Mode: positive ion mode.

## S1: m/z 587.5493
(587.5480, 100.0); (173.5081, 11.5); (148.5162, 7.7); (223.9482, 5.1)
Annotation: The ion is C36H72N2NaO2+. Another ion of the same compound would help confirm this. Eluted at 16.9 min.

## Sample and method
Source: Sorghum bicolor
Mass spectrometer: Orbitrap Fusion
Sample: strain: accession PI29; material: root; method: HSS T3 reversed-phase LC, positive ESI, Orbitrap Fusion
Project: Sorghum Root Metabolomics
